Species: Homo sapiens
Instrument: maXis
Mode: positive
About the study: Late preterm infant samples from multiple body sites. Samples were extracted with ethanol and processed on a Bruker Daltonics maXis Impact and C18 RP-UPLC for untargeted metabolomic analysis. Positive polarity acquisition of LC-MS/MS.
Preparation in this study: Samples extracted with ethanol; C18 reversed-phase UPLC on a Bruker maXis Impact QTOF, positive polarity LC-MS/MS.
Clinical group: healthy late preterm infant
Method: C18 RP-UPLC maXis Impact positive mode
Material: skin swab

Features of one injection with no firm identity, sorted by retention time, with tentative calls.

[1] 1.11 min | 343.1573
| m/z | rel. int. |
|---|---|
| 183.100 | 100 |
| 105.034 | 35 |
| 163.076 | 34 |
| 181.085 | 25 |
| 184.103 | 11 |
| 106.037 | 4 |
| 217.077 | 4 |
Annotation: Tentatively Di(propylene glycol) dibenzoate, CC(COCC(C)OC(=O)c1ccccc1)OC(=O)c1ccccc1 (C20H22O5, [M+H]+). This scan alone may not settle the call.
Structure candidates for C20H22O5 [M+H]+, most likely first: Di(propylene glycol) dibenzoate, CC(COCC(C)OC(=O)c1ccccc1)OC(=O)c1ccccc1: 53%; 3-(3-benzoyloxypropoxy)propyl benzoate, O=C(OCCCOCCCOC(=O)c1ccccc1)c1ccccc1: 14%; 2-(2-benzoyloxypropoxy)propyl benzoate, CC(COC(=O)c1ccccc1)OCC(C)OC(=O)c1ccccc1: 9%; 3-(2-benzoyloxypropoxy)propyl benzoate, CC(COCCCOC(=O)c1ccccc1)OC(=O)c1ccccc1: 7%; not listed: 17%
Peaks: 105.034 C7H5O+; 163.076 C10H11O2+ (loss of C10H12O3); 181.085 C10H13O3+ (loss of C10H10O2); 183.100 C10H15O3+ (loss of C10H8O2)

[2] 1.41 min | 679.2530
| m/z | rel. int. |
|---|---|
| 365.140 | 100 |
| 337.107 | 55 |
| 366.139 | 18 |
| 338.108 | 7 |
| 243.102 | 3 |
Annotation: Tentative formulas, best first: C40H39O10+, score 0.14. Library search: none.

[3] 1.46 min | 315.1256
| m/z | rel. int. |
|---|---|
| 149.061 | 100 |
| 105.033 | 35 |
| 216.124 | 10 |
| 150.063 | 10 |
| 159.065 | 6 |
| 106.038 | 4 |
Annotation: [M+H]+ of C18H18O5; probably Diethylene glycol dibenzoate, O=C(OCCOCCOC(=O)c1ccccc1)c1ccccc1 or a near isomer.
Structure candidates for C18H18O5 [M+H]+, most likely first: Diethylene glycol dibenzoate, O=C(OCCOCCOC(=O)c1ccccc1)c1ccccc1: 48%; not listed: 52%
Peaks: 105.033 C7H5O+; 149.061 C9H9O2+ (loss of C9H10O3); 159.065 C7H11O4+ (loss of C11H8O)

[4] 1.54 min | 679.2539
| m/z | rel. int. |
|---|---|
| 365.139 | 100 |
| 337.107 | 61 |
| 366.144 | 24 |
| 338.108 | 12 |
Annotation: Tentative formulas, best first: C40H39O10+, score 0.10. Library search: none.

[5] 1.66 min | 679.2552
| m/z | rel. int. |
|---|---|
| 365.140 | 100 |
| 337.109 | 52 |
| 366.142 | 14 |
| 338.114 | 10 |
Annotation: Tentative formulas, best first: C40H39O10+, score 0.14. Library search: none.

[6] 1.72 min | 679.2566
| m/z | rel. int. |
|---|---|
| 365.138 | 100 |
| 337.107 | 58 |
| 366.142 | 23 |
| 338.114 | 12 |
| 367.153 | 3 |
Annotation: Tentative formulas, best first: C33H43O15+, score 0.19. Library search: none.

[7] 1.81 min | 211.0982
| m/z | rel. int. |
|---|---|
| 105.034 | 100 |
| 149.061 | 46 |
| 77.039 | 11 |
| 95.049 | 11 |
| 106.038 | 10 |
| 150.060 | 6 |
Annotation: [M+H]+ of C11H14O4, probably 2-(2-Hydroxyethoxy)ethyl benzoate, O=C(OCCOCCO)c1ccccc1. Likely class: Benzene and substituted derivatives.
Structure candidates for C11H14O4 [M+H]+, most likely first: 2-(2-Hydroxyethoxy)ethyl benzoate, O=C(OCCOCCO)c1ccccc1: 75%; not listed: 25%
Peaks: 77.039 C6H5+ phenyl; 95.049 C6H7O+ (loss of C5H8O3); 105.034 C7H5O+ benzoyl; 149.061 C9H9O2+ (*CCOC(=O)c1ccccc1)

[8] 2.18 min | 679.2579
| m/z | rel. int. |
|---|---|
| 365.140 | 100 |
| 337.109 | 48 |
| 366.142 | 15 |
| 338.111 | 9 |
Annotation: Tentative formulas, best first: C33H43O15+, score 0.28; C40H39O10+, score 0.16. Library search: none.

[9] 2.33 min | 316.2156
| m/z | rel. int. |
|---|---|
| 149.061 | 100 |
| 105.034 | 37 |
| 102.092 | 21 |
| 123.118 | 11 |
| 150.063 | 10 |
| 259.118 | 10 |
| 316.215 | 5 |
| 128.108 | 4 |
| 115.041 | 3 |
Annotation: Likely formula C16H29NO5 ([M+H]+, ion C16H30NO5+). This scan alone may not settle the call.
Structure candidates for C16H29NO5 [M+H]+, most likely first: COC(=O)CCC(=O)OCCN1C(C)(C)CC(O)CC1(C)C: 9%; CC1(C)CC(OC(=O)CCCC(=O)O)CC(C)(C)N1CCO (in silico): 3%; not listed: 88%
Peaks: 102.092 C5H12NO+; 105.034 C7H5O+; 123.118 C9H15+ (loss of C7H15NO5); 149.061 C9H9O2+ (loss of C7H21NO3); 316.215 C16H30NO5+ precursor

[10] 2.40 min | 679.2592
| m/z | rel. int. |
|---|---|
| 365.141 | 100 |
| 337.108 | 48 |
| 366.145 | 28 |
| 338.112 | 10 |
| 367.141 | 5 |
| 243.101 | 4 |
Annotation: Tentative formulas, best first: C33H43O15+, score 0.40. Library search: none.

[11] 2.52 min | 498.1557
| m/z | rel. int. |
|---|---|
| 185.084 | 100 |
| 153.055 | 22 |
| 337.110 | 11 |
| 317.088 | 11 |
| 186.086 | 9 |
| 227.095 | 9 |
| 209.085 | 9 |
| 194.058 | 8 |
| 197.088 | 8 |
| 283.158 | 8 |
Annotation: Tentative composition C19H29N3NaO9S+. Another ion of the same compound would help confirm this.
Peaks: 153.055 C8H9O3+; 209.085 C8H17O4S+; 227.095 C8H19O5S+

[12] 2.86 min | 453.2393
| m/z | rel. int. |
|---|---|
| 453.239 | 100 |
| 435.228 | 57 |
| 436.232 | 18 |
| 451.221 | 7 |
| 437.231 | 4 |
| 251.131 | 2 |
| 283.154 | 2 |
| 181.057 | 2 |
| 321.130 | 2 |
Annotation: Precursor loses H2O to 435.228. Tentative formulas, best first: C26H33N2O5+, score 0.77. The first would be C26H32N2O5 as [M+H]+. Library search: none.

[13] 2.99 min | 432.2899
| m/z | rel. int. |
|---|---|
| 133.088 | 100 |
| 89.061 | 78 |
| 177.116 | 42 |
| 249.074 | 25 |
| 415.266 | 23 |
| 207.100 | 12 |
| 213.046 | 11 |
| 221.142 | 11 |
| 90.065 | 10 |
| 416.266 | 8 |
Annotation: Tentative composition C24H38N3O4+. This scan alone may not settle the call.

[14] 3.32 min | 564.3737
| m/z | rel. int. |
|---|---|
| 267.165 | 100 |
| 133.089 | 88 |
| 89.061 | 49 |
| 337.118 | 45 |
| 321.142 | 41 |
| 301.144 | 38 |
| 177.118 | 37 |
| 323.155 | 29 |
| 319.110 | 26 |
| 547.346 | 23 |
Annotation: Precursor loses NH3 to 547.346. Low-mass fragments fit 89.061 C4H9O2+. No formula scored well. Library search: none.

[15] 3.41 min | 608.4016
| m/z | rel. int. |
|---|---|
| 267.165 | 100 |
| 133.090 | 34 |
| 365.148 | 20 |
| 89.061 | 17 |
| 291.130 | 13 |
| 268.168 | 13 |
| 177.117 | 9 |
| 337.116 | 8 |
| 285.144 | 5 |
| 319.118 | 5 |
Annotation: Low-mass fragments fit 89.061 C4H9O2+. No formula scored well. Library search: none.

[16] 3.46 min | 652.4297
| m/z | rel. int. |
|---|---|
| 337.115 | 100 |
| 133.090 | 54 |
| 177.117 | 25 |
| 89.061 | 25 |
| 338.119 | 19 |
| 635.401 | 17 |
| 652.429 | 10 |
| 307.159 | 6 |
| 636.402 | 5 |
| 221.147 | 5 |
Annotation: Precursor loses NH3 to 635.401. Low-mass fragments fit 89.061 C4H9O2+. No formula scored well. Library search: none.

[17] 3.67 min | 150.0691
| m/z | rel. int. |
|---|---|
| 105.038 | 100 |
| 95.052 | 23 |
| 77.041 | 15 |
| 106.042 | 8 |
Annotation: Tentative formulas, best first: C4H12N3OS+, score 0.25. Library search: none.

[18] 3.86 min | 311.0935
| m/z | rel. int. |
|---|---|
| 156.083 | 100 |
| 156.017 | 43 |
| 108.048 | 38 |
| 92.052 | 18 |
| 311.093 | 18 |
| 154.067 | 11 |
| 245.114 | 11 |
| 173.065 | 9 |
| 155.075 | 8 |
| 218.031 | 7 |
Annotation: No formula scored well. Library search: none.

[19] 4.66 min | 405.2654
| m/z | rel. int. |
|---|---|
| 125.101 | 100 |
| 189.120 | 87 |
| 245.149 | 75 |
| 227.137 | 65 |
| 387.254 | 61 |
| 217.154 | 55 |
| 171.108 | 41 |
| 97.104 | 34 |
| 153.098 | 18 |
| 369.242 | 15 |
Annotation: The ion is C24H37O5+. This scan alone may not settle the call. Much of the strong signal is not assigned to this ion.

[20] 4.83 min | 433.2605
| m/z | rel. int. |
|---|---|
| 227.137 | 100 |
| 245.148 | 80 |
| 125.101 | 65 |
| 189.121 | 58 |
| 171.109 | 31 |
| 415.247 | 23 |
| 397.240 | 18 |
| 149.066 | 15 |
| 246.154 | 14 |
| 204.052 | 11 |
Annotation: Precursor loses H2O to 415.247, 2 H2O to 397.240. No formula scored well. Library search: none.

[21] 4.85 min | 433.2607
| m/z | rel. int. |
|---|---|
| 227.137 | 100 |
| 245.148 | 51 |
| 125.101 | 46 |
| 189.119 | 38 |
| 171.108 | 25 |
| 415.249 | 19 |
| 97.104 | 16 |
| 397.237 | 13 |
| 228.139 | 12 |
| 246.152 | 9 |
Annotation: Precursor loses H2O to 415.249, 2 H2O to 397.237. No formula scored well. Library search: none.

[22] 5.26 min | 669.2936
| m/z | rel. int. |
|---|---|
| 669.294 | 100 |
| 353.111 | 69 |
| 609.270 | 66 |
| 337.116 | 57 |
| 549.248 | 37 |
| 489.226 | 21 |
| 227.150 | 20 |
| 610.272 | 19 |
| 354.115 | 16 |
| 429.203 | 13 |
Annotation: Precursor loses C2H4O2 to 609.270, C6H12O6 to 489.226. No formula scored well. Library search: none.

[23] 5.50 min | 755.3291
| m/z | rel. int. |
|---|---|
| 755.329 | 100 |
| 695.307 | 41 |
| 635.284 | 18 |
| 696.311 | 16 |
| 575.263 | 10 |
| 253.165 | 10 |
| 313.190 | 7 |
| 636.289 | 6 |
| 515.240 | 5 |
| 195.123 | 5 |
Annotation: Precursor loses C2H4O2 to 695.307, C6H12O6 to 575.263. No formula scored well. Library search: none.

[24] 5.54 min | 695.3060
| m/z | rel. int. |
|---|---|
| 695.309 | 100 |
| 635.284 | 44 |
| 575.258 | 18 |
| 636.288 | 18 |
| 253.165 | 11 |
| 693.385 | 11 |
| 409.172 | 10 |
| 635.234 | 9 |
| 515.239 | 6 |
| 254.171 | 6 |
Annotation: Precursor loses C2H4O2 to 635.284, C6H12O6 to 515.239. No formula scored well. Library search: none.

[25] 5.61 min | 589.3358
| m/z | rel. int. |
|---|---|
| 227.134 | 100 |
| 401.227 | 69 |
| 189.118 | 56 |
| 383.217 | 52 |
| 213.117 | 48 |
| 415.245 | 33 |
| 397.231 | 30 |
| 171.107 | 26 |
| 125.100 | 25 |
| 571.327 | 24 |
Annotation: Precursor loses H2O to 571.327. No formula scored well. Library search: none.

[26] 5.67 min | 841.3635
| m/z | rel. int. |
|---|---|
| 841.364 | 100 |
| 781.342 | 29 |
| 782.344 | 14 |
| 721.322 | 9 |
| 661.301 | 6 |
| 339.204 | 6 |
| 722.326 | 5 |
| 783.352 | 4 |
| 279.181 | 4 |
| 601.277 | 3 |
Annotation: Precursor loses C2H4O2 to 781.342, C6H12O6 to 661.301. No formula scored well. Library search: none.

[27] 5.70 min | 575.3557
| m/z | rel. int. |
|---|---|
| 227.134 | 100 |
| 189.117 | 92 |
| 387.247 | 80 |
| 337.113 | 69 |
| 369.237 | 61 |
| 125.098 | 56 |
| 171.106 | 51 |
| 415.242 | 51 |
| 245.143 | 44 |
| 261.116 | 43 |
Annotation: No formula scored well. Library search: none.

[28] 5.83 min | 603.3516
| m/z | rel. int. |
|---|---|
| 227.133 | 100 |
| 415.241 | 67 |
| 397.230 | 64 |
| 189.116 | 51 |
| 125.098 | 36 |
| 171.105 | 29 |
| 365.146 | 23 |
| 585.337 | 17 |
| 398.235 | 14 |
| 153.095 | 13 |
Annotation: Precursor loses H2O to 585.337. Low-mass fragments fit 125.098 C8H13O+. No formula scored well. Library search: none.

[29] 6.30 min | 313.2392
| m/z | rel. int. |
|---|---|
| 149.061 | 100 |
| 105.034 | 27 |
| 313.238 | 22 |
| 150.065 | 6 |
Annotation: Tentative formulas, best first: C18H33O4+, score 0.63. The first would be C18H32O4 as [M+H]+. Assuming C18H33O4+: fragments: 149.061 C9H9O2+, 105.034 C7H5O+. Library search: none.

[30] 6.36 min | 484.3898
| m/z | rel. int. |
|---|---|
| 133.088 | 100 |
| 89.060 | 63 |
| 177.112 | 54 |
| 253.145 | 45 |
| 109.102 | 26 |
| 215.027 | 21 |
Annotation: Tentative composition C24H54NO8+. This scan alone may not settle the call.
Structure candidates for C24H50O8 [M+NH4]+, most likely first: CCCCCCCCCCOCCOCCOCCOCCOCCOCCOCCO: 29%; not listed: 71%
Peaks: 89.060 C4H9O2+; 109.102 C8H13+; 133.088 C6H13O3+; 177.112 C8H17O4+; 253.145 C14H21O4+

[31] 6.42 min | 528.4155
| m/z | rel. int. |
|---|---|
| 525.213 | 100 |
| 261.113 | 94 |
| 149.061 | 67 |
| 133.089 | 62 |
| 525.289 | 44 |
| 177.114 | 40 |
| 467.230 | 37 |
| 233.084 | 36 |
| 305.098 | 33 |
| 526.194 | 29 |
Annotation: Tentative composition C26H58NO9+. This scan alone may not settle the call.

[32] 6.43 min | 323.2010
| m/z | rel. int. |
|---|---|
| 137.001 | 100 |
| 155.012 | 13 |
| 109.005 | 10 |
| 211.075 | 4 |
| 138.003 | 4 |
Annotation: Tentative composition C15H32O5P+. This scan alone may not settle the call.
Structure candidates for C15H31O5P [M+H]+, most likely first: butyl 3-dibutoxyphosphorylpropanoate, CCCCOC(=O)CCP(=O)(OCCCC)OCCCC: 22%; butyl 2-dibutoxyphosphorylpropanoate, CCCCOC(=O)C(C)P(=O)(OCCCC)OCCCC: 4%; not listed: 74%
Peaks: 109.005 C2H6O3P+; 137.001 C3H6O4P+ (loss of C12H26O)

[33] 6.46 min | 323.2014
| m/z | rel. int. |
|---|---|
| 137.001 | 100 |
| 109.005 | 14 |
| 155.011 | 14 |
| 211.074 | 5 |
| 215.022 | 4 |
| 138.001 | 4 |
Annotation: Tentative composition C15H32O5P+. Likely class: Organic phosphonic acids and derivatives. This scan alone may not settle the call.
Structure candidates for C15H31O5P [M+H]+, most likely first: butyl 3-dibutoxyphosphorylpropanoate, CCCCOC(=O)CCP(=O)(OCCCC)OCCCC: 22%; butyl 2-dibutoxyphosphorylpropanoate, CCCCOC(=O)C(C)P(=O)(OCCCC)OCCCC: 4%; not listed: 74%
Peaks: 109.005 C2H6O3P+; 137.001 C3H6O4P+ (loss of C12H26O); 211.074 C7H16O5P+ (loss of C8H16)

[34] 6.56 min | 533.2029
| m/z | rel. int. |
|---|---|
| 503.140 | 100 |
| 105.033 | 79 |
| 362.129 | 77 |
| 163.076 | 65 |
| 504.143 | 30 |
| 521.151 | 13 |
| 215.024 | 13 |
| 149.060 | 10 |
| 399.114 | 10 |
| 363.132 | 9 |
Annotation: Tentative composition C26H26FN8O4+. The call may need more than this one scan.
Structure candidates for C26H25FN8O4 [M+H]+, most likely first: C#CCN(Cc1cc2c(=O)[nH]c(C)nc2cc1C)c1ccc(C(=O)NC(CCc2nn[nH]n2)C(=O)O)c(F)c1: 50%; not listed: 50%
